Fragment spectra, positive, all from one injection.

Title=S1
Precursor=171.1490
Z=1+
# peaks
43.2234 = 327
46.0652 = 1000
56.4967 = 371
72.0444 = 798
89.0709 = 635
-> 3-Cyclohexyl-1,1-dimethylurea, CN(C)C(=O)NC1CCCCC1; C9H18N2O, [M+H]+. No standard was run. Likely class: Organic carbonic acids and derivatives. Confidence 0.90. It comes off at 500 s. CE 50.
Chance of each structure for C9H18N2O [M+H]+: 3-Cyclohexyl-1,1-dimethylurea, CN(C)C(=O)NC1CCCCC1 (0.90); none of these (0.10)

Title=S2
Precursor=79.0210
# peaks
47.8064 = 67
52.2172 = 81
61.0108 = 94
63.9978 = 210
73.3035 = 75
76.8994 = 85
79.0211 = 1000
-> Likely formula C2H6OS ([M+H]+, ion C2H7OS+). It comes off at 500 s. CE 50.

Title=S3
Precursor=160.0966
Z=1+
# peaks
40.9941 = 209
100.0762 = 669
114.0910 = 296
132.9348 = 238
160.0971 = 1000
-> Likely formula C7H13NO3 ([M+H]+, ion C7H14NO3+). Confidence 0.83. It comes off at 500 s. CE 50.
Chance of each structure for C7H13NO3 [M+H]+: C2:0 N-Acyl 5-aminovaleric acid, CC(=O)NCCCCC(=O)O (0.20); (1-amino-4-oxopentan-2-yl) acetate, CC(=O)CC(CN)OC(C)=O (0.04); none of these (0.76)

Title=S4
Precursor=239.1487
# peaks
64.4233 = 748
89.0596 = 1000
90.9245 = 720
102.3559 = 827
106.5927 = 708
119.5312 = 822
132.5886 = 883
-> Ion formula C10H23O6+; adduct and structure open. A better scan would help confirm this. Some main peaks are unassigned, so the spectrum may be mixed. It comes off at 500 s. CE 50.

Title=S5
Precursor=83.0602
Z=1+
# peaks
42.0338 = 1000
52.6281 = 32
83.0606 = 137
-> Ion formula C4H7N2+; adduct and structure open. A better scan would help confirm this. Confidence 0.98. It comes off at 500 s. CE 50.

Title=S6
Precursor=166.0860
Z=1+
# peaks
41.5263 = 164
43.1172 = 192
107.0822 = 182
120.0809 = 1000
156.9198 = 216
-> Likely formula C9H11NO2 ([M+H]+, ion C9H12NO2+). Confidence 0.82. It comes off at 501 s. CE 50.
Chance of each structure for C9H11NO2 [M+H]+: Phenylalanine, NC(Cc1ccccc1)C(=O)O (0.11); none of these (0.89)

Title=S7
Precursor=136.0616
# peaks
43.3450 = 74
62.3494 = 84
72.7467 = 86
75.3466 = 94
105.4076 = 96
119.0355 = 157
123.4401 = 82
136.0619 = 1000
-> Ion formula C5H6N5+; adduct and structure open. A better scan would help confirm this. It comes off at 501 s. CE 50.

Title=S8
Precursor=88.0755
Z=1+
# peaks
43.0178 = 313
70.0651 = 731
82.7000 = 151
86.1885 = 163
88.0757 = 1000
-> Likely formula C4H9NO ([M+H]+, ion C4H10NO+). Confidence 0.88. It comes off at 501 s. CE 50.
Chance of each structure for C4H9NO [M+H]+: Dimethylacetamide, CC(=O)N(C)C (0.24); 3-aminobutan-2-one, CC(=O)C(C)N (0.07); pyrrolidin-3-ol, OC1CCNC1 (0.04); 2-(1-Aziridinyl)ethanol, OCCN1CC1 (0.03); none of these (0.62)

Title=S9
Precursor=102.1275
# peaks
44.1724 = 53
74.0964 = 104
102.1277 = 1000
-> Likely Triethylamine, CCN(CC)CC (C6H15N, [M+H]+). Likely class: Organonitrogen compounds. A better scan would help confirm this. Confidence 0.72. It comes off at 501 s. CE 50.
Chance of each structure for C6H15N [M+H]+: Triethylamine, CCN(CC)CC (0.72); none of these (0.28)

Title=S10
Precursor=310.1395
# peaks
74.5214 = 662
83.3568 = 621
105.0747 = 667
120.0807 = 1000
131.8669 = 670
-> Ion formula probably C14H20N3O5+. A better scan would help confirm this. Some main peaks are unassigned, so the spectrum may be mixed. It comes off at 501 s. CE 50.

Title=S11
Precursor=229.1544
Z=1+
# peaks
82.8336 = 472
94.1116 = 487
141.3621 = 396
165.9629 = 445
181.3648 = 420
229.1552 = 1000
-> Ion formula probably C11H21N2O3+. A better scan would help confirm this. Some main peaks are unassigned, so the spectrum may be mixed. It comes off at 502 s. CE 50.

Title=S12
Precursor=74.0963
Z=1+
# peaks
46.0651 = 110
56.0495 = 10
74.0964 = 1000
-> Ion formula C4H12N+; adduct and structure open. Likely class: Organonitrogen compounds. Confidence 1.00. It comes off at 502 s. CE 50.

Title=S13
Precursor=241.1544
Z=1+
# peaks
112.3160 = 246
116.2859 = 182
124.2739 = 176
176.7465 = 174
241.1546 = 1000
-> Ion formula probably C12H21N2O3+. A better scan would help confirm this. It comes off at 502 s. CE 50.

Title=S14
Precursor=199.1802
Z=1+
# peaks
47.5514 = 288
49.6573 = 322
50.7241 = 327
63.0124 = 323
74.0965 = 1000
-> Ion formula C11H23N2O+; adduct and structure open. A better scan would help confirm this. Some main peaks are unassigned, so the spectrum may be mixed. It comes off at 502 s. CE 50.

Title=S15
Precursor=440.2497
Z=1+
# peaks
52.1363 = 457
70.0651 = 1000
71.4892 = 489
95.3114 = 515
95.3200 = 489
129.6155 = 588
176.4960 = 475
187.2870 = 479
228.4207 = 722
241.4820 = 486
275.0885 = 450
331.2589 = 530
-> Ion formula C20H34N5O6+; adduct and structure open. A better scan would help confirm this. Some main peaks are unassigned, so the spectrum may be mixed. It comes off at 503 s. CE 50.

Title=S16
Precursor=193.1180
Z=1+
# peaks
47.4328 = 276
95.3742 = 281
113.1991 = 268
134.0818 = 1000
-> Ion formula C7H17N2O4+; adduct and structure open. A better scan would help confirm this. Confidence 0.93. It comes off at 503 s. CE 50.

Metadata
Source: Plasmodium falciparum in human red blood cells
Acquired on: Thermo Orbitrap Exploris 240
Sample metadata: treatment: vehicle (DMSO); health: infected; strain: PfD7-GFP; time: 8 h; material: red blood cells; chromatography: HILIC; Atlantis Premier BEH Z-HILIC (100 x 2.1mm, 1.7um)
Dataset: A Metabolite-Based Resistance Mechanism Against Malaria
